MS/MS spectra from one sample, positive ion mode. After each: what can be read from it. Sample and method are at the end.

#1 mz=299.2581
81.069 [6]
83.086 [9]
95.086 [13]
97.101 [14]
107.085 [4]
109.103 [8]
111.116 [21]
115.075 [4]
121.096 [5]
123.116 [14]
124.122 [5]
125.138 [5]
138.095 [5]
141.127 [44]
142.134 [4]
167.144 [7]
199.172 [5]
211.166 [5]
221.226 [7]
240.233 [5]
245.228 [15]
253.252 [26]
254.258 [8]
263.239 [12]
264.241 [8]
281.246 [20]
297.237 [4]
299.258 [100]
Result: Composition C18H35O3+; not identified further. This scan alone may not settle the call. Confidence 0.97. Retention 6.6 min.
Peak formulas, by exact mass: 299.258 C18H35O3+ precursor; 281.246 C18H33O2+ (H2O lost); 253.252 C17H33O+ (CH2O2 lost); 221.226 C16H29+ (C2H6O3 lost); 141.127 C9H17O+ (C9H18O2 lost); 115.075 C6H11O2+ (C12H24O lost); 111.116 C8H15+ (C10H20O3 lost); 107.085 C8H11+ (C10H24O3 lost); 97.101 C7H13+; 95.086 C7H11+; 81.069 C6H9+

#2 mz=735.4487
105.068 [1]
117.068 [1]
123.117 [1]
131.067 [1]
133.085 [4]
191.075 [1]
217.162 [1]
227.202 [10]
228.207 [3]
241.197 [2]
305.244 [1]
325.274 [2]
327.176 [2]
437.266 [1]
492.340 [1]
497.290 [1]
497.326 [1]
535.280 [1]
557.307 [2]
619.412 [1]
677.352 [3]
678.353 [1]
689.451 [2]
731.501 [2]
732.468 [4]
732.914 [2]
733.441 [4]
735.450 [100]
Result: Tentative composition C35H68NaO14+. Another ion of the same compound would help confirm this. Retention 6.6 min.

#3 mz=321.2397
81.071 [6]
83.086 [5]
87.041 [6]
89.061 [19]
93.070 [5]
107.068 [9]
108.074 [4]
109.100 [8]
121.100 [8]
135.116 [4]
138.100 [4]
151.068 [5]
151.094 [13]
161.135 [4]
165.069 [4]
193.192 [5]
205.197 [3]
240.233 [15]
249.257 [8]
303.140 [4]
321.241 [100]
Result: Tentative composition C18H34NaO3+. This scan alone may not settle the call. Retention 6.6 min.

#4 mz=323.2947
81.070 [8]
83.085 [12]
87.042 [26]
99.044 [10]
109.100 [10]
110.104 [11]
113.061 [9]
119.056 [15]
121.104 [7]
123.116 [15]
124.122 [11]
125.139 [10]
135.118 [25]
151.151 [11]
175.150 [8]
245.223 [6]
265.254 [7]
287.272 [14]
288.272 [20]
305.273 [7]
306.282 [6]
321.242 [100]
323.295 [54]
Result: Composition C21H39O2+; not identified further. This scan alone may not settle the call. Much of the strong signal is not assigned to this ion. Retention 6.7 min.

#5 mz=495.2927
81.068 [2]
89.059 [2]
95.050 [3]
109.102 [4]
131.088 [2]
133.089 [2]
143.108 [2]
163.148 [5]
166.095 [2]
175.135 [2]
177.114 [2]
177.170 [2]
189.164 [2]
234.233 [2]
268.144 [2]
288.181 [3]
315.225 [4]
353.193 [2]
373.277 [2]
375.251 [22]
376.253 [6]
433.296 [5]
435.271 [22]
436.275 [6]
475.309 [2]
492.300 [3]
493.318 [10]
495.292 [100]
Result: Tentative composition C25H44NaO8+. Confidence 0.81. Retention 6.7 min.
Peak formulas, by exact mass: 495.292 C25H44NaO8+ precursor; 435.271 C23H40NaO6+ (C2H4O2 lost); 353.193 C17H30NaO6+ (C8H14O2 lost); 189.164 C14H21+; 163.148 C12H19+; 109.102 C8H13+; 95.050 C6H7O+; 89.059 C4H9O2+

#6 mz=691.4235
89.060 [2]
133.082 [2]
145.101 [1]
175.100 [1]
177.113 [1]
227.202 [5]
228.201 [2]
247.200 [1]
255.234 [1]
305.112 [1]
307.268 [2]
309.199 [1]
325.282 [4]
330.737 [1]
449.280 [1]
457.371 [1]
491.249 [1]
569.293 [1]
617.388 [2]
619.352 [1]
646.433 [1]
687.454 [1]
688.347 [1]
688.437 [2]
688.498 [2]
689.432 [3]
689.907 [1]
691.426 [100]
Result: Tentative composition C33H64NaO13+. Another ion of the same compound would help confirm this. Retention 6.7 min.

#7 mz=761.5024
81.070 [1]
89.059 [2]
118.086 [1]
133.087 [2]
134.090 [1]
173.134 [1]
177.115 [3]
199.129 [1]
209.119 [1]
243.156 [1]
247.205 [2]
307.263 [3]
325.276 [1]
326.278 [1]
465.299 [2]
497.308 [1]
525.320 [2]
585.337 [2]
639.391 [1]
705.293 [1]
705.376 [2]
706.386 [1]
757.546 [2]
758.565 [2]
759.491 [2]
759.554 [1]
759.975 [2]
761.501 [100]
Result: Tentative composition C40H73O13+. This scan alone may not settle the call. Retention 6.7 min.

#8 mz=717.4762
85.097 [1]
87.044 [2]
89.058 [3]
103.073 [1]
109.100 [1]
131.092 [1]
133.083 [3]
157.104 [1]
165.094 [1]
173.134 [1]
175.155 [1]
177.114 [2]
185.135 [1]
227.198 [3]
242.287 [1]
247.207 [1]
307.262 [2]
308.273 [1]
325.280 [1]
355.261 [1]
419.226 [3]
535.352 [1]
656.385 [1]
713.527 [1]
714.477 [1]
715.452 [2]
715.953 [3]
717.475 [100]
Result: Tentative composition C38H69O12+. This scan alone may not settle the call. Retention 6.7 min.

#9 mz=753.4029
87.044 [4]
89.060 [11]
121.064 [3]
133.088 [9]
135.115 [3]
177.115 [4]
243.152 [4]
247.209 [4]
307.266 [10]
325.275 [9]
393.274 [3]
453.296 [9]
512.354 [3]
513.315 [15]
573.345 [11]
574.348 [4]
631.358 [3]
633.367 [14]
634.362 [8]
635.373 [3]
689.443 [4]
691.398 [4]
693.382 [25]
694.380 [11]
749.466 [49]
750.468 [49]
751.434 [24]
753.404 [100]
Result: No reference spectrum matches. No confident formula. Losses from the precursor: C2H4O2 to 693.382. Low-mass fragments fit 89.060 C4H9O2+, 87.044 C4H7O2+. Commonly read as 89.060 (polyethylene glycol unit), though other structures fit. Retention 6.7 min.

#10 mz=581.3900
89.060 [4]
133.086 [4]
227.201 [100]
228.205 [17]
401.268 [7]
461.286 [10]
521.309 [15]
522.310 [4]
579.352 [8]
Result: Tentatively CCCCCCCCCCCC(=O)OCCOCCOCCOCCOCCOCCOCCOCCC(=O)O or a related isomer (C29H56O11, [M+H]+). Confidence 0.51. Retention 6.7 min.
Candidates for C29H56O11 [M+H]+, with the chance of each: CCCCCCCCCCCC(=O)OCCOCCOCCOCCOCCOCCOCCOCCC(=O)O 0.35; CCCCCCCCCCCC(=O)OCCOCCOCCOCCOCCOCCOCCOCC(=O)OC 0.14; other 0.51
Peak formulas, by exact mass: 227.201 C14H27O2+; 89.060 C4H9O2+

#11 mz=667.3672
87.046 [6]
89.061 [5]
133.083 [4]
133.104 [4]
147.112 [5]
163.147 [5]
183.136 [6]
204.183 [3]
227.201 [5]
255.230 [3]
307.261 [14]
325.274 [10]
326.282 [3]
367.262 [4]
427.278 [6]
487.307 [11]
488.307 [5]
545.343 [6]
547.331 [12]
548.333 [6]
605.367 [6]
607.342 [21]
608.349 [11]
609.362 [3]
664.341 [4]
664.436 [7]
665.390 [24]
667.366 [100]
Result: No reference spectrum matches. No confident formula. Losses from the precursor: C2H4O2 to 607.342. Low-mass fragments fit 163.147 C12H19+, 147.112 C6H15N2O2+. Retention 6.7 min.

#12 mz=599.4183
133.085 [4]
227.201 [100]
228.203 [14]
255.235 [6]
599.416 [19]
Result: Tentative composition C33H59O9+. This scan alone may not settle the call. Confidence 0.75. Retention 6.7 min.
Candidates for C33H60O10 [M+H-H2O]+, with the chance of each: Nonoxynol-9, CCCCCCCCCc1ccc(OCCOCCOCCOCCOCCOCCOCCOCCOCCO)cc1 0.16; other 0.84
Peak formulas, by exact mass: 599.416 C33H59O9+ precursor; 227.201 C14H27O2+

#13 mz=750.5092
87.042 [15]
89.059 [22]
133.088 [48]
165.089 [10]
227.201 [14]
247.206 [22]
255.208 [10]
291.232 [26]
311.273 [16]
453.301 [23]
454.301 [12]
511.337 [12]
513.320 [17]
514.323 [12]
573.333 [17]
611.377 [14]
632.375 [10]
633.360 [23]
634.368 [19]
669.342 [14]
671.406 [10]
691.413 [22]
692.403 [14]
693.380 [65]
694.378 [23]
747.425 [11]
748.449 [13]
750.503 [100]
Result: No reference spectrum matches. No confident formula. Low-mass fragments fit 89.059 C4H9O2+. Commonly read as 89.059 (polyethylene glycol unit), though other structures fit. Retention 6.7 min.

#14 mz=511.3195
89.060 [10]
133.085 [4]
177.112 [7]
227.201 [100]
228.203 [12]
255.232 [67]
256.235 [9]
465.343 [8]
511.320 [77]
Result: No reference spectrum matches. Tentative formulas, best first: C27H47N2O5S+ (72% of fragment height). Low-mass fragments fit 89.060 C4H9O2+. Retention 6.7 min.

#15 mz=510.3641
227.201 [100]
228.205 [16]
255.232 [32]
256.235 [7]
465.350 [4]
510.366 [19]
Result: Tentative composition C25H52NO9+. Confidence 0.66. Retention 6.8 min.
Candidates for C25H48O9 [M+NH4]+, with the chance of each: CCCCCCCCCCCC(=O)OCCOCCOCCOCCOCCOCC(=O)OC 0.42; CCCCCCCCCCCC(=O)OCCOCCOCCOCCOCCOCCC(=O)O 0.12; other 0.46
Peak formulas, by exact mass: 510.366 C25H52NO9+ precursor; 255.232 C16H31O2+; 227.201 C14H27O2+

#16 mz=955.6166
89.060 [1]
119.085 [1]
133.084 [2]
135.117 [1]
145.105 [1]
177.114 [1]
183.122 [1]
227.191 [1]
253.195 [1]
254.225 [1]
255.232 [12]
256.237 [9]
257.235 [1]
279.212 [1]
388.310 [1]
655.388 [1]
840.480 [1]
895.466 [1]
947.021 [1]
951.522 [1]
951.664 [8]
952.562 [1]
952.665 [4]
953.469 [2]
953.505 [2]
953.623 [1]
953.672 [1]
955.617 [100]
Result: Composition C46H92NaO18+; not identified further. Another ion of the same compound would help confirm this. Retention 6.8 min.

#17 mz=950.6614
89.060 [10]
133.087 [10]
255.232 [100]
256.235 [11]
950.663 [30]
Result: Likely CCCCCCCCCCCCCC(=O)OCCOCCOCCOCCOCCOCCOCCOCCOCCOCCOCCOCCOCCOCCOCCOCCO or a close isomer (C46H92O18, [M+NH4]+). Likely class: Fatty Acyls. Confidence 0.74. Retention 6.8 min.
Candidates for C46H92O18 [M+NH4]+, with the chance of each: CCCCCCCCCCCCCC(=O)OCCOCCOCCOCCOCCOCCOCCOCCOCCOCCOCCOCCOCCOCCOCCOCCO 0.74; other 0.26
Peak formulas, by exact mass: 950.663 C46H96NO18+ precursor; 255.232 C16H31O2+; 89.060 C4H9O2+

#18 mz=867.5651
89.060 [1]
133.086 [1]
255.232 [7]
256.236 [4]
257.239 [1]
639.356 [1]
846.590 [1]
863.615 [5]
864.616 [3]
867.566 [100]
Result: Tentative composition C42H84NaO16+. Another ion of the same compound would help confirm this. Retention 6.8 min.

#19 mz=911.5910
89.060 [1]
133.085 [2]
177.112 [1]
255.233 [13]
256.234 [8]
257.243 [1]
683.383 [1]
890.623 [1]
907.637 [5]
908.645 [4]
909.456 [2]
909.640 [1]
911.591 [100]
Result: Likely CCCCCCCCCCCCCC(=O)OCCOCCOCCOCCOCCOCCOCCOCCOCCOCCOCCOCCOCCOCCOCCO or a close isomer (C44H88O17, [M+Na]+). Retention 6.8 min.

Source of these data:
Species: Homo sapiens
Instrument: maXis impact HD
Sample: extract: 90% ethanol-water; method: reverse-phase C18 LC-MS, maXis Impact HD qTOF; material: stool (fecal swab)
Study: American Gut Phase 1 - Metabolomics
MassIVE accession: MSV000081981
